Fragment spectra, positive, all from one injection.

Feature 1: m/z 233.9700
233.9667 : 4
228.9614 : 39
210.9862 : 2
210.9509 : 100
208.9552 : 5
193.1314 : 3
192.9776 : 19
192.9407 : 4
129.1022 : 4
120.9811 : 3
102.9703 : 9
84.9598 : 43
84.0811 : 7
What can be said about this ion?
Reads as inorganic or metal-containing ion. Estimated probability 0.80. Eluted at 0.6 min.

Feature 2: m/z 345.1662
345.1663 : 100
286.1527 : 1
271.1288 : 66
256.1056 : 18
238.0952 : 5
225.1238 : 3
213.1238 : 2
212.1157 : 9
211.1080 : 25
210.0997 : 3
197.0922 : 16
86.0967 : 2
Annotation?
Likely formula C15H24N2O7 ([M+H]+, ion C15H25N2O7+). Estimated probability 0.88. Eluted at 0.7 min.
Fragment ions: 197.0922 = C9H13N2O3+ | 211.1080 = C10H15N2O3+ | 212.1157 = C10H16N2O3+• | 225.1238 = C11H17N2O3+ | 256.1056 = C11H16N2O5+• | 271.1288 = C12H19N2O5+ (loss of C3H6O2) | 345.1663 = precursor

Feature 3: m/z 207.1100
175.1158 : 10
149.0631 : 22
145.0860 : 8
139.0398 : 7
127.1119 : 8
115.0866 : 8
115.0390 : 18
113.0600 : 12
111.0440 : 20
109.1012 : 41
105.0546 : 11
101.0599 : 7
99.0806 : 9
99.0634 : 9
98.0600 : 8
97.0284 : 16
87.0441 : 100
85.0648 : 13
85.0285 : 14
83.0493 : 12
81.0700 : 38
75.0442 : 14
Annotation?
Low-mass fragments fit 145.0860 C7H13O3+, 127.1119 C8H15O+, 115.0866 C5H11N2O+, 113.0600 C6H9O2+, 111.0440 C6H7O2+, 109.1012 C8H13+, 101.0599 C5H9O2+, 99.0806 C6H11O+, 98.0600 C5H8NO+, 97.0284 C5H5O2+, 87.0441 C4H7O2+, 85.0648 C5H9O+, 85.0285 C4H5O2+, 83.0493 C5H7O+, 81.0700 C6H9+, 75.0442 C3H7O2+. Eluted at 1.0 min.

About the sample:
Source given for the study: environmental samples
Instrument: Q Exactive
This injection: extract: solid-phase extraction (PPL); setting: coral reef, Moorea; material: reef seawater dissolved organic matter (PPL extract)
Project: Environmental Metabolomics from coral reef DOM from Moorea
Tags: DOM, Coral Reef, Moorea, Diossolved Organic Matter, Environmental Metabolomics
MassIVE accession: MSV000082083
